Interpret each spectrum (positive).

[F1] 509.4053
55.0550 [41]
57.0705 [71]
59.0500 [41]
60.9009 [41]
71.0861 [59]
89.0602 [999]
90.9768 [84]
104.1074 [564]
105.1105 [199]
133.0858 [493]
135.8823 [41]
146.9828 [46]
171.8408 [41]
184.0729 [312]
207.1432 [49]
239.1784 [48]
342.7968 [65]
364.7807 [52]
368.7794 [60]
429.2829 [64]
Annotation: Fragments with one fitting formula: 133.0858 C6H13O3+, 104.1074 C5H14NO+, 89.0602 C4H9O2+, 71.0861 C5H11+, 57.0705 C4H9+. Eluted at 1503 s.

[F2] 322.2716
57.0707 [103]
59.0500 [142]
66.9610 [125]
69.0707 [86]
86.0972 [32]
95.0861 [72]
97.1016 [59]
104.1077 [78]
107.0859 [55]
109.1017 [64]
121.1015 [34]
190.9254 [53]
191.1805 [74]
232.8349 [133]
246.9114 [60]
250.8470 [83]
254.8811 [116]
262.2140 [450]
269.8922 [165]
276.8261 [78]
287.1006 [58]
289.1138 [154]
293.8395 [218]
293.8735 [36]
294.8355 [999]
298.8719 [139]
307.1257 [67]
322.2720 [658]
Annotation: Fragments with one fitting formula: 109.1017 C8H13+, 107.0859 C8H11+, 104.1077 C5H14NO+, 97.1016 C7H13+, 95.0861 C7H11+. Eluted at 1503 s.

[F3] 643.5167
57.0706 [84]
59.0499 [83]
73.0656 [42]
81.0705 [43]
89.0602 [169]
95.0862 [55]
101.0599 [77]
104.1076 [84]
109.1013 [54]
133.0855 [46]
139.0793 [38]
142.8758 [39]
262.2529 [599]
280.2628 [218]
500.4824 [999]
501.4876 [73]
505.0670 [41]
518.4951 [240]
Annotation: [M+H]+ of C36H71N2O5P; a weak lead is CCCCCCCCCC=CCCC=CC(O)C(COP(=O)(O)CCN)NC(=O)CCCCCCCCCCCCCCC or something close to it. Class: Sphingolipids. Eluted at 1504 s.
Assigned peaks: 518.4951 C34H64NO2+ | 500.4824 C34H62NO+ | 262.2529 C18H32N+ | 109.1013 C8H13+ | 104.1076 C5H14NO+ | 101.0599 C5H9O2+ | 95.0862 C7H11+ | 81.0705 C6H9+ | 73.0656 C4H9O+ | 59.0499 C3H7O+ | 57.0706 C4H9+
Possible structures for C36H71N2O5P [M+H]+ (probability): CCCCCCCCCC=CCCC=CC(O)C(COP(=O)(O)CCN)NC(=O)CCCCCCCCCCCCCCC: 0.37 | something else: 0.63

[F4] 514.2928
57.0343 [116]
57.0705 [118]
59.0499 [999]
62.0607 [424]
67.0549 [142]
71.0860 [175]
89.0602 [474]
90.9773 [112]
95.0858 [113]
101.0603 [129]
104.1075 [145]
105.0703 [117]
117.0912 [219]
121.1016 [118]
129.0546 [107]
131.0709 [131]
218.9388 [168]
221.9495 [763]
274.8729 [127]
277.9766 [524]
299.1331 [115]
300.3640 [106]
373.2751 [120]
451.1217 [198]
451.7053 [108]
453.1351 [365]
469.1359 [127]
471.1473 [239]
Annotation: Losses from the precursor: C2H8NO4P to 373.2751. Fragments with one fitting formula: 131.0709 C6H11O3+, 129.0546 C6H9O3+, 121.1016 C9H13+, 117.0912 C6H13O2+, 105.0703 C8H9+, 104.1075 C5H14NO+, 101.0603 C5H9O2+, 95.0858 C7H11+, 89.0602 C4H9O2+, 71.0860 C5H11+, 67.0549 C5H7+, 62.0607 C2H8NO+, 57.0705 C4H9+. Eluted at 1504 s.

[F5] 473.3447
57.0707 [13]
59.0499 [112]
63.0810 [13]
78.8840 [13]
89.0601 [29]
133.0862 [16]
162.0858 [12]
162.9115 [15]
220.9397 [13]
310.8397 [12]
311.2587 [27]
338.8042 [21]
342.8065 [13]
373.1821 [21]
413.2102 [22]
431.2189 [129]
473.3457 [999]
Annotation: Fragments with one fitting formula: 133.0862 C6H13O3+, 89.0601 C4H9O2+. Eluted at 1510 s.

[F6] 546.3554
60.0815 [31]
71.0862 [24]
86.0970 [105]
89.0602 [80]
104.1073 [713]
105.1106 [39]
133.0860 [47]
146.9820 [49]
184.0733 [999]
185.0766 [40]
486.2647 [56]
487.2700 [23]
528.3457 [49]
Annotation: Probably LPC 20:3, C28H52NO7P, as [M+H]+. Eluted at 1521 s.
Assigned peaks: 528.3457 C28H51NO6P+ | 184.0733 C5H15NO4P+ | 104.1073 C5H14NO+ | 86.0970 C5H12N+

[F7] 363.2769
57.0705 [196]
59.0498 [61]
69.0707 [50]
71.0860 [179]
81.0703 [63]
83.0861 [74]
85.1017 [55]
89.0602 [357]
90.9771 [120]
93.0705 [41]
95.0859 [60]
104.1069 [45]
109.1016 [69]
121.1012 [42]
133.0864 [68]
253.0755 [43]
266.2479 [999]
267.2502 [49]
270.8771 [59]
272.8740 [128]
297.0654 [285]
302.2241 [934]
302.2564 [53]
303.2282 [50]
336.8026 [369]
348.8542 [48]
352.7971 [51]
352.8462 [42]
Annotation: Fragments with one fitting formula: 133.0864 C6H13O3+, 109.1016 C8H13+, 95.0859 C7H11+, 89.0602 C4H9O2+, 85.1017 C6H13+, 83.0861 C6H11+, 81.0703 C6H9+, 71.0860 C5H11+, 59.0498 C3H7O+, 57.0705 C4H9+. Eluted at 1525 s.

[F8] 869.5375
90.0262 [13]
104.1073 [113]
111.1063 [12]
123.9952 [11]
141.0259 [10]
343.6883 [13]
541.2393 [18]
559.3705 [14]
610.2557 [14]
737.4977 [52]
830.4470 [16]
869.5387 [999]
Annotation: Losses from the precursor: C5H8O4 to 737.4977. Fragments with one fitting formula: 104.1073 C5H14NO+. Eluted at 1527 s.

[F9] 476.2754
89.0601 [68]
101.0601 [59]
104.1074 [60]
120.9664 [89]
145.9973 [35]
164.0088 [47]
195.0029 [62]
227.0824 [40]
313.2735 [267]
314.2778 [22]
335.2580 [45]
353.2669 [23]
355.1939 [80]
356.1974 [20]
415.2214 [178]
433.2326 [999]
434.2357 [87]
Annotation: Tentatively the lipid LPE 16:0 (C21H44NO7P, [M+Na]+). Eluted at 1530 s.
Assigned peaks: 433.2326 C19H39NaO7P+ | 195.0029 C3H9NaO6P+ | 164.0088 C2H8NNaO4P+ | 104.1074 C5H14NO+ | 101.0601 C5H9O2+ | 89.0601 C4H9O2+

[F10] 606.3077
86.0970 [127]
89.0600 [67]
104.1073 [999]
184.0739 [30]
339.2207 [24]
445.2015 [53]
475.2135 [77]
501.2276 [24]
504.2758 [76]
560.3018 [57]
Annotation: Fragments with one fitting formula: 104.1073 C5H14NO+, 89.0600 C4H9O2+, 86.0970 C5H12N+. Formula candidates: C35H44NO8+, score 0.12. Eluted at 1530 s.

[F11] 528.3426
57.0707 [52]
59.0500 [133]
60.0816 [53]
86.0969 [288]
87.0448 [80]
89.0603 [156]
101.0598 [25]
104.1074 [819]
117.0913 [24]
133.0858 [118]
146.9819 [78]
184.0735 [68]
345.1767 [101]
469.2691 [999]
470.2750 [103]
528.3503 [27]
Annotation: Probably LPC O-18:2, C26H52NO6P, as [M+Na]+. Eluted at 1532 s.
Assigned peaks: 528.3503 precursor | 469.2691 C23H43NaO6P+ | 146.9819 C2H5NaO4P+ | 104.1074 C5H14NO+ | 87.0448 C4H7O2+ | 86.0969 C5H12N+ | 60.0816 C3H10N+ | 59.0500 C3H7O+ | 57.0707 C4H9+

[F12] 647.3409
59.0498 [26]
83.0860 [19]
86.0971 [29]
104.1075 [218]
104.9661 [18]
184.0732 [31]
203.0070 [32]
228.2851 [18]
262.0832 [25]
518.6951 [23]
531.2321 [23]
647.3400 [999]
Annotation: Fragments with one fitting formula: 104.1075 C5H14NO+, 86.0971 C5H12N+, 83.0860 C6H11+, 59.0498 C3H7O+. Eluted at 1533 s.

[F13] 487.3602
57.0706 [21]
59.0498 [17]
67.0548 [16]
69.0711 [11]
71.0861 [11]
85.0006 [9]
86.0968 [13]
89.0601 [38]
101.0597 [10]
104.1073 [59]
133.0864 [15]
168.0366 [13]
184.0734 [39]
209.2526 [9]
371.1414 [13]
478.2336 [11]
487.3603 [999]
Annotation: Fragments with one fitting formula: 133.0864 C6H13O3+, 104.1073 C5H14NO+, 101.0597 C5H9O2+, 89.0601 C4H9O2+, 86.0968 C5H12N+, 71.0861 C5H11+, 67.0548 C5H7+, 59.0498 C3H7O+, 57.0706 C4H9+. Eluted at 1535 s.

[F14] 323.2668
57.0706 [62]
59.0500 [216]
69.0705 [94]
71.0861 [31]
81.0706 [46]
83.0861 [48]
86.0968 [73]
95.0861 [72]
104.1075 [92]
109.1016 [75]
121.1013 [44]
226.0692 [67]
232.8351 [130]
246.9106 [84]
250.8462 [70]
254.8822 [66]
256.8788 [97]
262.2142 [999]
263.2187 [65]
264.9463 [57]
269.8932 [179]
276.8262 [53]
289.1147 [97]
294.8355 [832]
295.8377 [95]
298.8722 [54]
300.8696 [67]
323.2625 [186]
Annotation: Fragments with one fitting formula: 109.1016 C8H13+, 104.1075 C5H14NO+, 95.0861 C7H11+, 86.0968 C5H12N+, 69.0705 C5H9+. Eluted at 1539 s.

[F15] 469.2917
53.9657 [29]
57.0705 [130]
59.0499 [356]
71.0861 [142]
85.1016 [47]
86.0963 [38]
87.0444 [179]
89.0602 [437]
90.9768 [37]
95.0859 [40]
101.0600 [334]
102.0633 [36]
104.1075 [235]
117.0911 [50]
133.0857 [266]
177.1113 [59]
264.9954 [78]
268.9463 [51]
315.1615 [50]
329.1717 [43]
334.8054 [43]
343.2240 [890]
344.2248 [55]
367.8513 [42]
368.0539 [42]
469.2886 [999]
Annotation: Fragments with one fitting formula: 117.0911 C6H13O2+, 104.1075 C5H14NO+, 101.0600 C5H9O2+, 89.0602 C4H9O2+, 87.0444 C4H7O2+, 85.1016 C6H13+, 71.0861 C5H11+, 57.0705 C4H9+. Eluted at 1559 s.

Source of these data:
Organism or sample type: Bathymodiolus childressi
Acquired on: Q Exactive
Preparation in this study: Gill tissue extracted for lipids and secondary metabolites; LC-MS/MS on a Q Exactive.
This injection: material: gill tissue
Dataset: Bathymodiolus comp
